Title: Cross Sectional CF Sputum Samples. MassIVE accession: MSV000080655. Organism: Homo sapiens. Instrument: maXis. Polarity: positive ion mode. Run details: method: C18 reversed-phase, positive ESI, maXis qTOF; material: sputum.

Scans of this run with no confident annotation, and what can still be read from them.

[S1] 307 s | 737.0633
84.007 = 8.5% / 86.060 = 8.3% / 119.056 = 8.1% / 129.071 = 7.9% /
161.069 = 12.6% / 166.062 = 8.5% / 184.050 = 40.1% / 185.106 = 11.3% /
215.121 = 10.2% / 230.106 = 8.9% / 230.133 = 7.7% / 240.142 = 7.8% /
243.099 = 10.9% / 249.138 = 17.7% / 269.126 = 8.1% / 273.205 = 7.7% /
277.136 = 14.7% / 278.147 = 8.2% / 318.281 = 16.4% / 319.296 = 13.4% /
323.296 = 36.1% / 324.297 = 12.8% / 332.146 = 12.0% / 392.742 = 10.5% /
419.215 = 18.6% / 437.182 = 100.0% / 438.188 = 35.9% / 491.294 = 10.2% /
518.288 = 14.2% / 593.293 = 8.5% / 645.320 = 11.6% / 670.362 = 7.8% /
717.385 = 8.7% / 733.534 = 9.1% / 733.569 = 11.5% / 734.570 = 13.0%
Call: Fragments with one fitting formula: 86.060 C4H8NO+, 84.007 C3H2NO2+.

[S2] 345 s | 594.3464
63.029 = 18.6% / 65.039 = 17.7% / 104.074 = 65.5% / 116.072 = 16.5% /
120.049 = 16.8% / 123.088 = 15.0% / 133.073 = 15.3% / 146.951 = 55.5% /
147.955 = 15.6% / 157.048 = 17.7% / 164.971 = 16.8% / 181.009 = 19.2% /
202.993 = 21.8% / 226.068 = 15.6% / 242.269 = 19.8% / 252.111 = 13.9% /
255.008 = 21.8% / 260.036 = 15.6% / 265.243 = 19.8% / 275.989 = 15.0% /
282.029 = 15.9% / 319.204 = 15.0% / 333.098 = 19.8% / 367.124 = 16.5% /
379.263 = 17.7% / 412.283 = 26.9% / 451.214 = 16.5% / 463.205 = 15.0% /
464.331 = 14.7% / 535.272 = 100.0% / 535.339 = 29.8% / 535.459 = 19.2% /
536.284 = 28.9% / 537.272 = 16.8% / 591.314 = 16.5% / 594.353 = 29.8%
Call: Losses from the precursor: C3H9N to 535.272. Fragments with one fitting formula: 65.039 C5H5+.

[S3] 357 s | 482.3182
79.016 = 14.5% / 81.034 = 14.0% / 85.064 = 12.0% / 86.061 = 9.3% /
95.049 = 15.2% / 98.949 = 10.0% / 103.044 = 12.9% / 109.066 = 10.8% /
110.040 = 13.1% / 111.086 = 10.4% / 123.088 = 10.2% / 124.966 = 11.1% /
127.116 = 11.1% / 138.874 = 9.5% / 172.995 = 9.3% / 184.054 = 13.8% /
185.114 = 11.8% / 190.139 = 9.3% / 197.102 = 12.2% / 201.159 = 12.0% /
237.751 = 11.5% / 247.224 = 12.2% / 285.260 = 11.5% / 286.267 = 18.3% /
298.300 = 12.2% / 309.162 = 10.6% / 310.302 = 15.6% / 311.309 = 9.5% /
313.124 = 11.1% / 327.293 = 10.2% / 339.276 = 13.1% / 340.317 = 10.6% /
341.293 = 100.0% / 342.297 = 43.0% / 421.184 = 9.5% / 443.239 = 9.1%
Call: Fragments with one fitting formula: 86.061 C4H8NO+, 81.034 C5H5O+.

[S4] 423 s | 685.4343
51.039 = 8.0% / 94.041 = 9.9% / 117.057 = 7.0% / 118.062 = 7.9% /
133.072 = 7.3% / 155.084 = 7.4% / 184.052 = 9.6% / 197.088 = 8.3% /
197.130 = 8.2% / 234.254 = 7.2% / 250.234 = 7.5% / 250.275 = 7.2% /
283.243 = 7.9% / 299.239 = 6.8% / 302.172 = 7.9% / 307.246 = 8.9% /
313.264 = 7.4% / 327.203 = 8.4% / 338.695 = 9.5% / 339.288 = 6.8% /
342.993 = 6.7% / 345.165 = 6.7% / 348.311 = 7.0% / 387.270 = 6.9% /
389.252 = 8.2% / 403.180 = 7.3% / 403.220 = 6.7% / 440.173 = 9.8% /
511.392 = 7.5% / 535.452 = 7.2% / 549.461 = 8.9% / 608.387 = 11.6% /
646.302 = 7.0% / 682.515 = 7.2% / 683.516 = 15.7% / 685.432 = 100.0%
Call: Ion formula C42H63NaO4P+; adduct and structure open. This ion alone may not settle the call.

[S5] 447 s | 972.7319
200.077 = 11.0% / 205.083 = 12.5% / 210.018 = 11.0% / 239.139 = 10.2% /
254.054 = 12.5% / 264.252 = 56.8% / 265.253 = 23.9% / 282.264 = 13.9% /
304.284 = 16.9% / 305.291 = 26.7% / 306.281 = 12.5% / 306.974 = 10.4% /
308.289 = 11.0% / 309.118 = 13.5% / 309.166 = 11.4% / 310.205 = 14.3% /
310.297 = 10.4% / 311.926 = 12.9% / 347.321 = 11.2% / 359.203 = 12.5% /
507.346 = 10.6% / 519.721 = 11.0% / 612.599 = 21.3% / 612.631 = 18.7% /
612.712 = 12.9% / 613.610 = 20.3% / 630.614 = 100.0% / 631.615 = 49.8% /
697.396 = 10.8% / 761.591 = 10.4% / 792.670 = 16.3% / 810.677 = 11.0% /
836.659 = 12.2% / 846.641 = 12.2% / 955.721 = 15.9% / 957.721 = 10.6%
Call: Probably Hex2Cer 42:2;O2, C54H101NO13, as [M+H]+.

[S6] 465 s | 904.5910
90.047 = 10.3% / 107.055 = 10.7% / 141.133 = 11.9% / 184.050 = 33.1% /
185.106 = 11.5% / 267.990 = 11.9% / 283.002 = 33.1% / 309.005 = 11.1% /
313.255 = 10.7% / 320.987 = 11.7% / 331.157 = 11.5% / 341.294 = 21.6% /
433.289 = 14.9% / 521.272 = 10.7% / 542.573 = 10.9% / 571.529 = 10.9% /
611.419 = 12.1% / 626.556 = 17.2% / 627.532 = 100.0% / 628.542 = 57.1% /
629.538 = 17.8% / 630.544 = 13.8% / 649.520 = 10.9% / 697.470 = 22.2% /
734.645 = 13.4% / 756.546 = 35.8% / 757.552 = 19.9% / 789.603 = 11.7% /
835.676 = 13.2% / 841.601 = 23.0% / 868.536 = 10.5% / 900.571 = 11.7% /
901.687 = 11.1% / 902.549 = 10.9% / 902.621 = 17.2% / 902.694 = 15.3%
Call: Ion formula probably C47H87NO13P+.
Peak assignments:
m/z 757.552 C46H78O6P+
m/z 734.645 C46H86O6+•
m/z 627.532 C41H71O4+
m/z 611.419 C34H59O9+
m/z 571.529 C35H71O5+
m/z 521.272 C21H46O12P+

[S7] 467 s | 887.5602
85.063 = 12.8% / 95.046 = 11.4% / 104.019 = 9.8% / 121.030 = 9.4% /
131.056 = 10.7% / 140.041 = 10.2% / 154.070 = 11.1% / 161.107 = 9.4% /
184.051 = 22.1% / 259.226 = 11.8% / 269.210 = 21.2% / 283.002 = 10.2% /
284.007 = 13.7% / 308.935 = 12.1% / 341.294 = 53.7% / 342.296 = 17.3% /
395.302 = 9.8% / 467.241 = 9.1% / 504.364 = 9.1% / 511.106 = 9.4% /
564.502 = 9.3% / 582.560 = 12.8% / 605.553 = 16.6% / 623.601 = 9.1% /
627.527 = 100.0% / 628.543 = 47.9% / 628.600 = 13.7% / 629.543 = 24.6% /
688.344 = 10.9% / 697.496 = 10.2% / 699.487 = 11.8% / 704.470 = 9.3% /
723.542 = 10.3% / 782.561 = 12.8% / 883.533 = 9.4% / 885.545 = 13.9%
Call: A weak lead: PI 38:4, C47H83O13P, [M+H]+.
Peak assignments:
m/z 723.542 C42H75O9+
m/z 697.496 C36H74O10P+
m/z 628.543 C41H72O4+•
m/z 623.601 C40H79O4+
m/z 605.553 C39H73O4+
m/z 395.302 C20H43O7+
m/z 284.007 C11H9O7P+•
m/z 269.210 C16H29O3+
m/z 259.226 C15H31O3+
m/z 184.051 C12H8O2+•
